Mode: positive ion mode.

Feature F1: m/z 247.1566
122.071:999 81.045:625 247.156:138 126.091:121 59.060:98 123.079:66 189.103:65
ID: By mass alone: 126.091 C7H12NO+, 122.071 C6H8N3+, 81.045 C4H5N2+, 59.060 C2H7N2+. Candidate ion formulas, none certain: C13H19N4O+ (score 0.48, explains 92%). Retention time: 166 s.

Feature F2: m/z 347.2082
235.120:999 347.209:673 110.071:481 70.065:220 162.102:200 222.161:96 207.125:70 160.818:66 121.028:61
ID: Candidate ion formulas, none certain: C18H27N4O3+ (score 0.57, explains 93%). If right, neutral C18H26N4O3, [M+H]+. Assuming C18H27N4O3+: fragment formulas: 235.120 C11H15N4O2+, 222.161 C12H20N3O+, 162.102 C9H12N3+, 121.028 C7H5O2+, 110.071 C5H8N3+, 70.065 C4H8N+. Retention time: 166 s.

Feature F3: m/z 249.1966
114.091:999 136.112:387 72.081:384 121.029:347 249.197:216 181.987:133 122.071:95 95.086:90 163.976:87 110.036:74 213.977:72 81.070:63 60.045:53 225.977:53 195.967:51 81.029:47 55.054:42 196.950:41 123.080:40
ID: Best ion formula, uncertain: C15H25N2O+. Retention time: 167 s.
Candidates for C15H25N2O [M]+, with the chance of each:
12% CC(=O)NCCCC[N+](C)(C)Cc1ccccc1 (in silico)
88% other

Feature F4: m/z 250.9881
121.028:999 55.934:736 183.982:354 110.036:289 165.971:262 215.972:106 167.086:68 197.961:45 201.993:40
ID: Reads as inorganic or metal-containing ion. Retention time: 168 s.

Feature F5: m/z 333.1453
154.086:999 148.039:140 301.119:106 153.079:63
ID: Likely formula C17H20N2O5 ([M+H]+, ion C17H21N2O5+). Retention time: 177 s.

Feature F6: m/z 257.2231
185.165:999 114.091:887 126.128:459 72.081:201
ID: By mass alone: 126.128 C8H16N+, 114.091 C6H12NO+, 72.081 C4H10N+. Candidate ion formulas, none certain: C14H29N2O2+ (score 0.86, explains 93%). Retention time: 180 s.

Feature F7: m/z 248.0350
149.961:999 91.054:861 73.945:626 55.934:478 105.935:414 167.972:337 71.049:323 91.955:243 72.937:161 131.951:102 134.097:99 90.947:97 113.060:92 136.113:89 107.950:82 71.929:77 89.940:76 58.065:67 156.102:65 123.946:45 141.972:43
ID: Reads as inorganic or metal-containing ion. Retention time: 188 s.

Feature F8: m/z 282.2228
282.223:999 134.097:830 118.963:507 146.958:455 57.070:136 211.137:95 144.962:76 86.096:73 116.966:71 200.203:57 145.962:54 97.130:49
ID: Tentatively DBDPA, CC(C)(C)c1ccc(Nc2ccc(C(C)(C)C)cc2)cc1 (C20H27N, [M+H]+). Retention time: 191 s.

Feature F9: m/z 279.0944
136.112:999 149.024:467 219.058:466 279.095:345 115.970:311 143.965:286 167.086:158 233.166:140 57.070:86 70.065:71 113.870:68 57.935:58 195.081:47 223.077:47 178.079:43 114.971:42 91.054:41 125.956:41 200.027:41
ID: Best ion formula, uncertain: C18H16OP+. A better scan would help confirm this. Much of the strong signal is not assigned to this ion. Retention time: 191 s.

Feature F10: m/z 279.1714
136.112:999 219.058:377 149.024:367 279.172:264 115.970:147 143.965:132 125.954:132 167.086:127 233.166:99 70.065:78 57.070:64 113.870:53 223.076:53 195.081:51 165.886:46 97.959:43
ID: By mass alone: 136.112 C9H14N+, 70.065 C4H8N+, 57.070 C4H9+. Retention time: 192 s.

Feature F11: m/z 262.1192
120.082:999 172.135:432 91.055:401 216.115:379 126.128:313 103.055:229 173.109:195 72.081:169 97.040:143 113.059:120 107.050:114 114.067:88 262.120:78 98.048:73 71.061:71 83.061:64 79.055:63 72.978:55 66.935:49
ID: Peaks explained: 120.082 C8H10N+, 103.055 C8H7+, 91.055 C7H7+, 72.081 C4H10N+. Likely formula C13H15N3O3 ([M+H]+, ion C13H16N3O3+). Retention time: 193 s.

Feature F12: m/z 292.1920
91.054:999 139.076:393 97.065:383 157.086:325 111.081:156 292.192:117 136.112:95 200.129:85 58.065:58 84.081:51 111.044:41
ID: Main product ions: 139.076 C8H11O2+, 97.065 C6H9O+, 91.054 C7H7+. Best ion formula, uncertain: C17H26NO3+. Likely class: Benzene and substituted derivatives. Retention time: 195 s.

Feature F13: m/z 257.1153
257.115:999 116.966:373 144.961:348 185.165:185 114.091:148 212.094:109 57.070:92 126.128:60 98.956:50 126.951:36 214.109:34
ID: Mass differences fit CH3NO to 212.094. Composition C12H13N6O+; not identified further. A better scan would help confirm this. Retention time: 196 s.

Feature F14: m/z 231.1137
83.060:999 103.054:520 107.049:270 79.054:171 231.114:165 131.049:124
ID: Likely formula C13H14N2O2 ([M+H]+, ion C13H15N2O2+). Retention time: 197 s.
Candidates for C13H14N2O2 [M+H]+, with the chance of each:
41% 2-(4-methylimidazol-1-yl)-3-phenylpropanoic acid, Cc1cn(C(Cc2ccccc2)C(=O)O)cn1
11% 2-(5-methylimidazol-1-yl)-3-phenylpropanoic acid, Cc1cncn1C(Cc1ccccc1)C(=O)O
7% 2-(2-methylimidazol-1-yl)-3-phenylpropanoic acid, Cc1nccn1C(Cc1ccccc1)C(=O)O
41% other

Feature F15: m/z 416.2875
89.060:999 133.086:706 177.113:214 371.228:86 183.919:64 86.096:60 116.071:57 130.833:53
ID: Likely formula C18H38O9 ([M+NH4]+, ion C18H42NO9+). Likely class: Organooxygen compounds. Retention time: 197 s.
Candidates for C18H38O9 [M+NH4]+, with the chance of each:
41% 3,6,9,12,15,18,21,24-octaoxahexacosan-1-ol, CCOCCOCCOCCOCCOCCOCCOCCOCCO
59% other

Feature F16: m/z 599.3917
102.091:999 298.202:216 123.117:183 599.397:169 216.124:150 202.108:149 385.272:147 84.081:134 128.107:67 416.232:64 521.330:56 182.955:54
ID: By mass alone: 128.107 C7H14NO+, 123.117 C9H15+, 102.091 C5H12NO+, 84.081 C5H10N+. Retention time: 206 s.

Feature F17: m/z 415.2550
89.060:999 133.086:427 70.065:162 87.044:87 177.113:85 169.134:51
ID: By mass alone: 169.134 C9H17N2O+, 133.086 C6H13O3+, 89.060 C4H9O2+, 87.044 C4H7O2+, 70.065 C4H8N+. Retention time: 213 s.

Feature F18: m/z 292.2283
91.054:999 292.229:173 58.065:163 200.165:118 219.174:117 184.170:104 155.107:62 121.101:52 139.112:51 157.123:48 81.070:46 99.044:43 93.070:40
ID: Likely formula C18H30NO2 ([M]+, ion C18H30NO2+). Retention time: 216 s.
Candidates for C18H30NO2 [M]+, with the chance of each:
13% C[N+](C)(CCCCCCCCC(=O)O)Cc1ccccc1 (in silico)
87% other

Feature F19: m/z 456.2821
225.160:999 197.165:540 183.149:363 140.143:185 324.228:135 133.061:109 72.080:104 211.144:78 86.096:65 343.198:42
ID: Likely formula C21H37N5O6 ([M+H]+, ion C21H38N5O6+). A better scan would help confirm this. Retention time: 228 s.

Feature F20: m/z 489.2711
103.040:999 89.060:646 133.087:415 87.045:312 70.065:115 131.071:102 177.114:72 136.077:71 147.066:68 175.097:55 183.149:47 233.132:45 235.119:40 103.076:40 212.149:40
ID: Likely formula C25H36N4O6 ([M+H]+, ion C25H37N4O6+). A better scan would help confirm this. Retention time: 229 s.

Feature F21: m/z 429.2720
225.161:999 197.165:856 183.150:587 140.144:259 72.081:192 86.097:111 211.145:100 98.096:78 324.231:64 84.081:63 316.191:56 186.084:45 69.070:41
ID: Best ion formula, uncertain: C20H37N4O6+. Retention time: 236 s.

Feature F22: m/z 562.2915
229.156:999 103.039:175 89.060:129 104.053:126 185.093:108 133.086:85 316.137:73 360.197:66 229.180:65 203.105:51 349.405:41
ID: Best ion formula, uncertain: C24H44N5O8S+. A better scan would help confirm this. Retention time: 241 s.

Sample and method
Organism: Escherichia coli
Instrument: Orbitrap ID-X
This injection: method: Orbitrap ID-X LC-MS/MS; genotype: empty vector control; extract: butanol
Dataset: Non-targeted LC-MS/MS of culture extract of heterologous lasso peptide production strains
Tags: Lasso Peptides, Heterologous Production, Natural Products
